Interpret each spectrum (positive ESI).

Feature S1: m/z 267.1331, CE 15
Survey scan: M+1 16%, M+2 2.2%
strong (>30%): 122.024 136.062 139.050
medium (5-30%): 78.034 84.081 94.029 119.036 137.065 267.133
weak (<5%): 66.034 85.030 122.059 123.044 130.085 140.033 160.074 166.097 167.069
Best ion formula, uncertain: C13H19N2O4+. The call may need more than this one scan. It comes off at 1.3 min.
Annotated peaks: 267.133 C13H19N2O4+ (precursor) | 140.033 C6H6NO3+ | 139.050 C6H7N2O2+ | 136.062 C7H8N2O+• | 122.024 C6H4NO2+ | 119.036 C7H5NO+• | 94.029 C5H4NO+ | 84.081 C5H10N+ | 78.034 C5H4N+

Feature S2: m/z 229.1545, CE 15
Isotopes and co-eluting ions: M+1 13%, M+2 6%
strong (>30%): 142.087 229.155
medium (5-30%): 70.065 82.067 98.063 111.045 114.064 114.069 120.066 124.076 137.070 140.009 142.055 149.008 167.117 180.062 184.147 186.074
Ion formula C11H21N2O3+; adduct and structure open. A better scan would help confirm this. It comes off at 1.3 min.

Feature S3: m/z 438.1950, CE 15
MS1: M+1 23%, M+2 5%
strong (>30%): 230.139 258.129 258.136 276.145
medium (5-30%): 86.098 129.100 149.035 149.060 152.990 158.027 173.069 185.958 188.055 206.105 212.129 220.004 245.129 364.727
Ion formula C18H32NO11+; adduct and structure open. A better scan would help confirm this. It comes off at 1.5 min.

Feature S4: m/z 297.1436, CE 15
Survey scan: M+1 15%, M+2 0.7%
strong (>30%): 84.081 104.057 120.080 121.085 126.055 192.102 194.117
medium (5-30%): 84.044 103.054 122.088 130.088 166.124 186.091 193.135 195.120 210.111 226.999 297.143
Best ion formula, uncertain: C14H21N2O5+. It comes off at 2.1 min.
Annotated peaks: 297.143 C14H21N2O5+ (precursor) | 194.117 C11H16NO2+ | 192.102 C11H14NO2+ | 186.091 C12H12NO+ | 126.055 C6H8NO2+ | 120.080 C8H10N+ | 103.054 C8H7+ | 84.081 C5H10N+ | 84.044 C4H6NO+

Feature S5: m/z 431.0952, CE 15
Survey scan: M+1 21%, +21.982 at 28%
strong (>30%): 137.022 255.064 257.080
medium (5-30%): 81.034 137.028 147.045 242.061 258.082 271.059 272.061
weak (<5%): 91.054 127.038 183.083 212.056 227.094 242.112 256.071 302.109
Ion C21H19O10+, likely [M+H]+ of C21H18O10; structure open. Likely class: Isoflavonoids. A better scan would help confirm this. It comes off at 2.5 min.
Annotated peaks: 271.059 C15H11O5+ | 257.080 C15H13O4+ | 255.064 C15H11O4+ | 91.054 C7H7+ | 81.034 C5H5O+
Possible structures for C21H18O10 [M+H]+ (probability): daidzein-7-o-glucuronide, O=C(O)C1OC(Oc2ccc3c(=O)c(-c4ccc(O)cc4)coc3c2)C(O)C(O)C1O (39%) | Daidzein 4'-O-glucuronide, O=C(O)C1OC(Oc2ccc(-c3coc4cc(O)ccc4c3=O)cc2)C(O)C(O)C1O (5%) | something else (56%)

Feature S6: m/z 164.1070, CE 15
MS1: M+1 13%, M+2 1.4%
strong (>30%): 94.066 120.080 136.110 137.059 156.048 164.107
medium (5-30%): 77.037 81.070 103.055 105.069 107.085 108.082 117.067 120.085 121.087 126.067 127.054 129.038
Best ion formula, uncertain: C10H14NO+. It comes off at 4.5 min.

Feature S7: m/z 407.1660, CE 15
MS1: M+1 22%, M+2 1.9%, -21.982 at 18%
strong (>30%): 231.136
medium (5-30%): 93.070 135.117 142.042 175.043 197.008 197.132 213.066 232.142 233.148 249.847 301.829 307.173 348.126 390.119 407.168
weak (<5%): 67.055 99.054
Neutral losses: C6H8O6 to 231.136. Low-mass fragments fit 135.117 C10H15+, 93.070 C7H9+. It comes off at 4.7 min.

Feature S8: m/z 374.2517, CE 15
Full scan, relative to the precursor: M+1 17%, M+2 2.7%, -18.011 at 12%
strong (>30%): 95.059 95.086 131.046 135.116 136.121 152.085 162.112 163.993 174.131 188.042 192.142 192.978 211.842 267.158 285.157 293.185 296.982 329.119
Low-mass fragments fit 135.116 C10H15+, 95.086 C7H11+. It comes off at 4.9 min.

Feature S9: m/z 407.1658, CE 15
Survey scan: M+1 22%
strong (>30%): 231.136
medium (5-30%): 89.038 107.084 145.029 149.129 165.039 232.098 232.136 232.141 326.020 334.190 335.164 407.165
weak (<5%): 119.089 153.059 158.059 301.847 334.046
Best ion formula, uncertain: C19H28NaO8+. It comes off at 5.0 min.
Annotated peaks: 407.165 C19H28NaO8+ (precursor) | 231.136 C13H20NaO2+ | 165.039 C5H9O6+ | 145.029 C9H5O2+ | 89.038 C7H5+

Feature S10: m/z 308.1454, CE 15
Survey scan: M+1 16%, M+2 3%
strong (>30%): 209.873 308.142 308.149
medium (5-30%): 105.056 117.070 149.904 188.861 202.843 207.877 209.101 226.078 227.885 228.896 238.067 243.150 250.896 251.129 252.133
Best ion formula, uncertain: C14H23NNaO5+. This ion alone may not settle the call. Much of the strong signal is not assigned to this ion. It comes off at 5.0 min.

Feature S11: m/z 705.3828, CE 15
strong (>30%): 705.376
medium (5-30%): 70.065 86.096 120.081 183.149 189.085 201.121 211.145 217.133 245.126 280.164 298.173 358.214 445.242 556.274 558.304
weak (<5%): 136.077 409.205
Low-mass fragments fit 120.081 C8H10N+, 86.096 C5H12N+, 70.065 C4H8N+. Often a marker: 120.081 (phenylalanine immonium), 86.096 (leucine or isoleucine immonium), 70.065 (proline immonium); isomers are possible. The spectrum may be mixed. It comes off at 5.5 min.

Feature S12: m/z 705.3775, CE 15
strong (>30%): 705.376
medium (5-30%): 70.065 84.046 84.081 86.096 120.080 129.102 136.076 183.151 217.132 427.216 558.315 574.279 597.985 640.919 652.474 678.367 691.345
Neutral losses: HCN to 678.367. Low-mass fragments fit 136.076 C8H10NO+, 129.102 C6H13N2O+, 120.080 C8H10N+, 86.096 C5H12N+, 84.081 C5H10N+, 70.065 C4H8N+. Often a marker: 136.076 (tyrosine immonium), 120.080 (phenylalanine immonium), 86.096 (leucine or isoleucine immonium); isomers are possible. Ranked ion formulas (unconfirmed): C33H57N2O14+, score 0.21. The spectrum may be mixed. It comes off at 5.7 min.

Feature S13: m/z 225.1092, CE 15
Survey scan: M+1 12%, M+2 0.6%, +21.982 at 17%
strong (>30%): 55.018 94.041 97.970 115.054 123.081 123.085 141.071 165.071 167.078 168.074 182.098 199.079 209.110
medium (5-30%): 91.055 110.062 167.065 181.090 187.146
Low-mass fragments fit 55.018 C3H3O+. It comes off at 5.7 min.

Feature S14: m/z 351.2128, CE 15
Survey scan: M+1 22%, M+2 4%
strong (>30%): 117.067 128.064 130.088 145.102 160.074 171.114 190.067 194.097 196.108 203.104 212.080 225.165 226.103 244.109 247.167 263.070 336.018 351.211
Low-mass fragments fit 145.102 C11H13+. It comes off at 6.9 min.

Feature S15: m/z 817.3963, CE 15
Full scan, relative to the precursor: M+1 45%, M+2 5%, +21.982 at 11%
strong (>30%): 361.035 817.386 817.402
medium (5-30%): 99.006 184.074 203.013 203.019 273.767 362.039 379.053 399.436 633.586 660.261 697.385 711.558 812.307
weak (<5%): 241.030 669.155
Ion C41H62NaO15+, likely [M+Na]+ of C41H62O15; structure open. Likely class: Prenol lipids. It comes off at 9.4 min.
Annotated peaks: 817.402 C41H62NaO15+ (precursor) | 203.019 C7H7O7+ | 99.006 C2H4NaO3+
Possible structures for C41H62O15 [M+Na]+ (probability): Betavulgaroside IV, CC1(C)CCC2(C(=O)O)CCC3(C)C(=CCC4C5(C)CCC(OC6OC(C(=O)O)C(O)C(OC(OCC(=O)O)C(O)C(=O)O)C6O)C(C)(C)C5CCC43C)C2C1 (43%) | something else (57%)

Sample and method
Instrument: Waters SYNAPT G2-S
